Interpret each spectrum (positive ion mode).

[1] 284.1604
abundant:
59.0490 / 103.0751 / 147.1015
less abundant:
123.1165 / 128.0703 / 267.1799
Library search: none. No formula scored well. Fragments with one fitting formula: 147.1015 C7H15O3+, 128.0703 C6H10NO2+, 123.1165 C9H15+, 103.0751 C5H11O2+, 59.0490 C3H7O+. The spectrum may be mixed. tR 0.8 min. Collision energy 30.

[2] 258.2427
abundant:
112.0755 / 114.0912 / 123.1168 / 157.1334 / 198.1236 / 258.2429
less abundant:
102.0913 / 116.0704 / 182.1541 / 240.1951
Ion formula probably C15H32NO2+. This scan alone may not settle the call. The spectrum may be mixed. tR 0.8 min. Collision energy 30.

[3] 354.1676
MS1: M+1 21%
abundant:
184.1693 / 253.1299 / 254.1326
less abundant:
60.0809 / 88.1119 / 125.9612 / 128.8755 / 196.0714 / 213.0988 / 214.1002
Ion formula probably C16H29KNO5+. Another ion of the same compound would help confirm this. (p = 0.80). tR 0.8 min. Collision energy 30.
Peak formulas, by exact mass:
- 60.0809 = C3H10N+
- 88.1119 = C5H14N+
- 184.1693 = C11H22NO+ (loss of C5H7KO4)
- 213.0988 = C10H15NO4+•

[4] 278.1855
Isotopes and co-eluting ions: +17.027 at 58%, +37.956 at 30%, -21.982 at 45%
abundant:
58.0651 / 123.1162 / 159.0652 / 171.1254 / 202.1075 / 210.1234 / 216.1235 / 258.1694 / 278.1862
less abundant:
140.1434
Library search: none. No formula scored well. Neutral losses: C5H8 to 210.1234. Fragments with one fitting formula: 140.1434 C9H18N+, 123.1162 C9H15+, 58.0651 C3H8N+. tR 0.8 min. Collision energy 30.

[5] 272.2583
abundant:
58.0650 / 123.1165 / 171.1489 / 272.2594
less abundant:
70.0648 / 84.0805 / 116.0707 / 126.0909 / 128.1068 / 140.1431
Ion C16H34NO2+, likely [M+H]+ of C16H33NO2; structure open. (p = 0.78) The spectrum may be mixed. tR 0.8 min. Collision energy 30.
Peak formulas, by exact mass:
- 58.0650 = C3H8N+
- 70.0648 = C4H8N+
- 84.0805 = C5H10N+ (loss of C11H24O2)
- 116.0707 = C5H10NO2+ (loss of C11H24)
- 123.1165 = C9H15+ (loss of C7H19NO2)
- 126.0909 = C7H12NO+ (loss of C9H22O)
- 128.1068 = C7H14NO+ (loss of C9H20O)
- 140.1431 = C9H18N+ (loss of C7H16O2)
- 272.2594 = C16H34NO2+ (precursor)

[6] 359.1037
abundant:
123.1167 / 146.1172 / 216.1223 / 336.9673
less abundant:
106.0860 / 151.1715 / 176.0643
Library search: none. Tentative formulas, best first: C11H24N2O7PS+ (68% of fragment height). If C11H24N2O7PS+: fragment formulas: 216.1223 C10H18NO4+, 146.1172 C7H16NO2+, 123.1167 C9H15+, 106.0860 C4H12NO2+. tR 0.8 min. Collision energy 30.

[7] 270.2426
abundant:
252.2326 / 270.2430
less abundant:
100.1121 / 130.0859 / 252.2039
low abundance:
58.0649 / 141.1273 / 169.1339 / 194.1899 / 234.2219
Ion C16H32NO2+, likely [M+H]+ of C16H31NO2; structure open. (p = 0.85) The spectrum may be mixed. tR 0.8 min. Collision energy 30.
Peak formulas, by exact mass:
- 58.0649 = C3H8N+
- 100.1121 = C6H14N+ (loss of C10H18O2)
- 130.0859 = C6H12NO2+ (loss of C10H20)
- 141.1273 = C9H17O+ (loss of C7H15NO)
- 194.1899 = C13H24N+ (loss of C3H8O2)
- 234.2219 = C16H28N+ (loss of 2 H2O)
- 252.2326 = C16H30NO+ (loss of H2O)
- 270.2430 = C16H32NO2+ (precursor)

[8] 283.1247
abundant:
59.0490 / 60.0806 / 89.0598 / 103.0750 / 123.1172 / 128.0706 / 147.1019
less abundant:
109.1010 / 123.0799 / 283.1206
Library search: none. Tentative formulas, best first: C8H19N4O7+ (75% of fragment height). Top candidate: [M+H]+ of C8H18N4O7. If C8H19N4O7+: assigned ions: 128.0706 C6H10NO2+, 103.0750 C5H11O2+, 89.0598 C4H9O2+, 60.0806 C3H10N+, 59.0490 C3H7O+. The spectrum may be mixed. tR 0.8 min. Collision energy 30.

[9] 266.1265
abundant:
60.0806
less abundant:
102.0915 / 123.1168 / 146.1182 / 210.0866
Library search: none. No formula scored well. Fragments with one fitting formula: 123.1168 C9H15+, 102.0915 C5H12NO+, 60.0806 C3H10N+. The spectrum may be mixed. tR 0.8 min. Collision energy 30.

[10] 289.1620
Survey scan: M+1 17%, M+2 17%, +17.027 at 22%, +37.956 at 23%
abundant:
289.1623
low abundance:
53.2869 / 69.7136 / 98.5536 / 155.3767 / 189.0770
The ion is C12H26NaO6+. Another ion of the same compound would help confirm this. tR 0.8 min. Collision energy 30.

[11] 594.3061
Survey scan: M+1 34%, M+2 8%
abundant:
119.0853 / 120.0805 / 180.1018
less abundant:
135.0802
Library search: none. Tentative formulas, best first: C34H44NO8+ (97% of fragment height). Top candidate: [M+H]+ of C34H43NO8. If C34H44NO8+: main product ions: 180.1018 C10H14NO2+, 135.0802 C9H11O+, 120.0805 C8H10N+, 119.0853 C9H11+. tR 0.8 min. Collision energy 30.

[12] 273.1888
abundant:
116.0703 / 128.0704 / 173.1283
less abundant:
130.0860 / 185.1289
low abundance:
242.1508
Ion formula probably C14H26NO4+. The selected precursor is its M+1 isotope peak. (p = 0.78) The spectrum may be mixed. tR 0.8 min. Collision energy 30.

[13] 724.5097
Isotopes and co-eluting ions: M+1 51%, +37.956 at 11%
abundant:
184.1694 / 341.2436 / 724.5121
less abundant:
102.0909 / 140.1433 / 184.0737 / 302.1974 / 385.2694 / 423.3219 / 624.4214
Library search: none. No formula scored well. Fragments with one fitting formula: 140.1433 C9H18N+, 102.0909 C5H12NO+. tR 0.8 min. Collision energy 30.

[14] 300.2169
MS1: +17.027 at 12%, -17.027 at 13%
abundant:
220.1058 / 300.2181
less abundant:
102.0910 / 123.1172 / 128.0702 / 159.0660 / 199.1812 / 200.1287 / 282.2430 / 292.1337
Ion formula probably C16H30NO4+. Another ion of the same compound would help confirm this. tR 0.8 min. Collision energy 30.

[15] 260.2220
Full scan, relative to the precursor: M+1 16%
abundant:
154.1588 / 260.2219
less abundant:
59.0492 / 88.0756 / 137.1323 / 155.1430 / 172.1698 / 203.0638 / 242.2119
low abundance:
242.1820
Ion C14H30NO3+, likely [M+H]+ of C14H29NO3; structure open. (p = 0.76). tR 0.8 min. Collision energy 30.
Peak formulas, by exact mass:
- 59.0492 = C3H7O+
- 88.0756 = C4H10NO+ (loss of C10H20O2)
- 137.1323 = C10H17+ (loss of C4H13NO3)
- 154.1588 = C10H20N+ (loss of C4H10O3)
- 155.1430 = C10H19O+ (loss of C4H11NO2)
- 172.1698 = C10H22NO+ (loss of C4H8O2)
- 242.2119 = C14H28NO2+ (loss of H2O)
- 260.2219 = C14H30NO3+ (precursor)

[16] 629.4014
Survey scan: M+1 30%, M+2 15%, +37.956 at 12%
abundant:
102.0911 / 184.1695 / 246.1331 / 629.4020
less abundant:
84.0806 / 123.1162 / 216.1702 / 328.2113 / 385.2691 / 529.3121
Ion formula probably C32H57N2O10+. (p = 0.60). tR 0.8 min. Collision energy 30.
Candidates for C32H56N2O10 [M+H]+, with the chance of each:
- CC1(C)CC(OC(=O)CCC(=O)OCCOC(=O)CCC(=O)OC2CC(C)(C)N(CCO)C(C)(C)C2)CC(C)(C)N1CCO (in silico): 0.14
- none of these: 0.86
Peak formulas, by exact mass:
- 84.0806 = C5H10N+
- 102.0911 = C5H12NO+
- 123.1162 = C9H15+
- 184.1695 = C11H22NO+
- 246.1331 = C11H20NO5+
- 328.2113 = C17H30NO5+
- 385.2691 = C20H37N2O5+
- 529.3121 = C26H45N2O9+ (loss of C6H12O)
- 629.4020 = C32H57N2O10+ (precursor)

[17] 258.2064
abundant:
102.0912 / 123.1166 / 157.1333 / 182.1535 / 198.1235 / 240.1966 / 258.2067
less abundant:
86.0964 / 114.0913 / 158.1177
The ion is C14H28NO3+. (p = 0.91) The spectrum may be mixed. tR 0.8 min. Collision energy 30.
Peak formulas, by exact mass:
- 86.0964 = C5H12N+ (loss of C9H16O3)
- 102.0912 = C5H12NO+ (loss of C9H16O2)
- 114.0913 = C6H12NO+ (loss of C8H16O2)
- 123.1166 = C9H15+ (loss of C5H13NO3)
- 158.1177 = C8H16NO2+ (loss of C6H12O)
- 182.1535 = C11H20NO+ (loss of C3H8O2)
- 258.2067 = C14H28NO3+ (precursor)

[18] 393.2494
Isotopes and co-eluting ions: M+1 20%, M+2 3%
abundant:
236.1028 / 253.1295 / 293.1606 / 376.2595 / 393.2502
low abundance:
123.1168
Ion C20H33N4O4+, likely [M+H]+ of C20H32N4O4; structure open. (p = 0.88). tR 0.8 min. Collision energy 30.
Peak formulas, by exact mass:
- 123.1168 = C9H15+
- 236.1028 = C11H14N3O3+ (loss of C9H19NO)
- 253.1295 = C11H17N4O3+ (loss of C9H16O)
- 293.1606 = C14H21N4O3+ (loss of C6H12O)
- 393.2502 = C20H33N4O4+ (precursor)

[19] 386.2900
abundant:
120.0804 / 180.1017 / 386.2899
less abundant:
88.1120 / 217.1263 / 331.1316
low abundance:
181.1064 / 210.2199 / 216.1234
Ion formula probably C21H40NO5+. (p = 0.54). tR 0.8 min. Collision energy 30.
Peak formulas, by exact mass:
- 88.1120 = C5H14N+
- 120.0804 = C8H10N+
- 180.1017 = C10H14NO2+
- 216.1234 = C10H18NO4+ (loss of C11H22O)
- 386.2899 = C21H40NO5+ (precursor)

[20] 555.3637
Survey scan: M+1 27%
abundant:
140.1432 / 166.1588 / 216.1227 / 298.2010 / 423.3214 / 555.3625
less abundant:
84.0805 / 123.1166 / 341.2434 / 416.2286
Ion C29H51N2O8+, likely [M+H]+ of C29H50N2O8; structure open. This scan alone may not settle the call. (p = 0.83). tR 0.8 min. Collision energy 30.
Peak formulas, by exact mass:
- 84.0805 = C5H10N+
- 123.1166 = C9H15+
- 140.1432 = C9H18N+
- 166.1588 = C11H20N+
- 216.1227 = C10H18NO4+
- 298.2010 = C16H28NO4+
- 341.2434 = C18H33N2O4+
- 423.3214 = C24H43N2O4+ (loss of C5H8O4)
- 555.3625 = C29H51N2O8+ (precursor)

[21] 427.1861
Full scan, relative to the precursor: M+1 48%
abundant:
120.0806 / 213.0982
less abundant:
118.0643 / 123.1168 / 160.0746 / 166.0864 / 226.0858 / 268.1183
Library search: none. No formula scored well. Fragments with one fitting formula: 166.0864 C9H12NO2+, 123.1168 C9H15+, 120.0806 C8H10N+. Possible markers: 120.0806 (phenylalanine immonium). tR 0.8 min. Collision energy 30.

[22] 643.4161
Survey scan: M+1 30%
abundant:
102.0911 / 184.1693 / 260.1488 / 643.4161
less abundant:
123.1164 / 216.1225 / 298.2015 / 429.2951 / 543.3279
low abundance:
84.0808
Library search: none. No formula scored well. Fragments with one fitting formula: 123.1164 C9H15+, 102.0911 C5H12NO+, 84.0808 C5H10N+. tR 0.8 min. Collision energy 30.

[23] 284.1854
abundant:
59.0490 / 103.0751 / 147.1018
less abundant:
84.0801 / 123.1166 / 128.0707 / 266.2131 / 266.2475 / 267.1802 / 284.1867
Ion formula probably C15H26NO4+. (p = 0.70) The spectrum may be mixed. tR 0.8 min. Collision energy 30.
Peak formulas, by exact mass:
- 59.0490 = C3H7O+
- 84.0801 = C5H10N+
- 103.0751 = C5H11O2+ (loss of C10H15NO2)
- 123.1166 = C9H15+ (loss of C6H11NO4)
- 128.0707 = C6H10NO2+ (loss of C9H16O2)
- 147.1018 = C7H15O3+ (loss of C8H11NO)
- 284.1867 = C15H26NO4+ (precursor)

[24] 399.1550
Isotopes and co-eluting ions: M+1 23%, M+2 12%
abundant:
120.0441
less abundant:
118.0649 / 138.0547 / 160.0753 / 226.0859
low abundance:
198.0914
[M+H]+ of C21H22N2O6; best candidate, uncertain: Nc1ccccc1C(=O)OCC1OC(n2ccc3ccccc32)C(O)C(O)C1O. (p = 0.66). tR 0.8 min. Collision energy 30.
Candidates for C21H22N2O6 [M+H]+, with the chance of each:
- Nc1ccccc1C(=O)OCC1OC(n2ccc3ccccc32)C(O)C(O)C1O: 0.66
- none of these: 0.34
Peak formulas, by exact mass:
- 118.0649 = C8H8N+
- 120.0441 = C7H6NO+
- 138.0547 = C7H8NO2+
- 160.0753 = C10H10NO+
- 198.0914 = C13H12NO+
- 226.0859 = C14H12NO2+ (loss of C7H11NO4)

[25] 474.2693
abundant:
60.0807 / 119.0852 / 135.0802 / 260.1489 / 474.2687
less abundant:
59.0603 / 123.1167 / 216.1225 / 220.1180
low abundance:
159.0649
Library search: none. Tentative formulas, best first: C23H40NO9+ (81% of fragment height). If C23H40NO9+: assigned ions: 260.1489 C12H22NO5+, 220.1180 C9H18NO5+, 216.1225 C10H18NO4+, 159.0649 C7H11O4+, 135.0802 C9H11O+, 123.1167 C9H15+, 119.0852 C9H11+. The spectrum may be mixed. tR 0.8 min. Collision energy 30.

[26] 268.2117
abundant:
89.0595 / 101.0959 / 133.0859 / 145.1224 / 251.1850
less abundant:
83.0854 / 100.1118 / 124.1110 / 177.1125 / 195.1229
[M+NH4]+ of C12H26O5, probably Tetraethyleneglycol monobutyl ether, CCCCOCCOCCOCCOCCO. Class: Organooxygen compounds. (p = 0.89) The spectrum may be mixed. tR 0.8 min. Collision energy 30.
Candidates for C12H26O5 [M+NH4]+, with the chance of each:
- Tetraethyleneglycol monobutyl ether, CCCCOCCOCCOCCOCCO: 0.89
- none of these: 0.11
Peak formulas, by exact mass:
- 83.0854 = C6H11+ (loss of C6H19NO5)
- 89.0595 = C4H9O2+ (loss of C8H21NO3)
- 101.0959 = C6H13O+ (loss of C6H17NO4)
- 133.0859 = C6H13O3+ (loss of C6H17NO2)
- 145.1224 = C8H17O2+ (loss of C4H13NO3)
- 195.1229 = C8H19O5+ (loss of C4H11N)
- 251.1850 = C12H27O5+ (loss of NH3)

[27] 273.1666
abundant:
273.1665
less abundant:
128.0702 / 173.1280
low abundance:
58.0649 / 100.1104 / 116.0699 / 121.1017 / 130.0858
Ion formula probably C12H26NaO5+. Another ion of the same compound would help confirm this. The spectrum may be mixed. tR 0.8 min. Collision energy 30.

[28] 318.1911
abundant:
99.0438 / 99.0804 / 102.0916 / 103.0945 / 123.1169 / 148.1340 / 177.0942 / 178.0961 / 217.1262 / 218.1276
The ion is C15H28NO6+. This scan alone may not settle the call. The spectrum may be mixed. tR 0.8 min. Collision energy 30.

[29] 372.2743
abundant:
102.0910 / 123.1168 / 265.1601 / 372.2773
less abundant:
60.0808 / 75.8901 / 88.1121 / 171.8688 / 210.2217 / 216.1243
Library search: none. No formula scored well. Neutral losses: C6H10O5 to 210.2217. Fragments with one fitting formula: 123.1168 C9H15+, 102.0910 C5H12NO+, 88.1121 C5H14N+, 60.0808 C3H10N+. The spectrum may be mixed. tR 0.8 min. Collision energy 30.

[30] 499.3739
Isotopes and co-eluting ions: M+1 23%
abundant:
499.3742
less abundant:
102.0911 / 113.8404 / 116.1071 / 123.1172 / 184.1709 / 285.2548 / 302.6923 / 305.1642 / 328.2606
Ion formula probably C27H51N2O6+. This scan alone may not settle the call. tR 0.8 min. Collision energy 30.

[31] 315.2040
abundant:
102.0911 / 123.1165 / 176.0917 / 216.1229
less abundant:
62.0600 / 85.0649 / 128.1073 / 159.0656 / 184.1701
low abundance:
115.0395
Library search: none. No formula scored well. Fragments with one fitting formula: 123.1165 C9H15+, 102.0911 C5H12NO+, 85.0649 C5H9O+, 62.0600 C2H8NO+. The spectrum may be mixed. tR 0.8 min. Collision energy 30.

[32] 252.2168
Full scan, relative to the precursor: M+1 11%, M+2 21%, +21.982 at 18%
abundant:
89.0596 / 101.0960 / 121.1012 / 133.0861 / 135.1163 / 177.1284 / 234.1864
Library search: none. No formula scored well. tR 0.9 min. Collision energy 30.

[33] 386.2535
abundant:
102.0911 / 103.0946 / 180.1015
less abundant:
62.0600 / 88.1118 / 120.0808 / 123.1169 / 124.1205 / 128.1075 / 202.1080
Ion formula probably C20H36NO6+. Another ion of the same compound would help confirm this. (p = 0.85) The spectrum may be mixed. tR 0.9 min. Collision energy 30.
Peak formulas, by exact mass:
- 62.0600 = C2H8NO+
- 88.1118 = C5H14N+
- 102.0911 = C5H12NO+
- 120.0808 = C8H10N+
- 123.1169 = C9H15+
- 128.1075 = C7H14NO+
- 180.1015 = C10H14NO2+
- 202.1080 = C9H16NO4+ (loss of C11H20O2)

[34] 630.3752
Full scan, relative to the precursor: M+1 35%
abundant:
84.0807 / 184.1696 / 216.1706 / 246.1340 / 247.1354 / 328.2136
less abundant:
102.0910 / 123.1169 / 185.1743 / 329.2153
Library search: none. No formula scored well. Fragments with one fitting formula: 123.1169 C9H15+, 102.0910 C5H12NO+, 84.0807 C5H10N+. Possible markers: 84.0807 (lysine or pipecolate immonium). tR 0.9 min. Collision energy 30.

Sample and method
Source: Caenorhabditis elegans
MS platform: Thermo Orbitrap ID-X Tribrid
This injection: time: day 1 adult; medium: NGM plates with OP50, 51 mM NaCl; method: positive mode lipidomics, C18; genotype: wild type; material: whole worms (day 1 adults); sample source: C.Elegans tissue
Dataset: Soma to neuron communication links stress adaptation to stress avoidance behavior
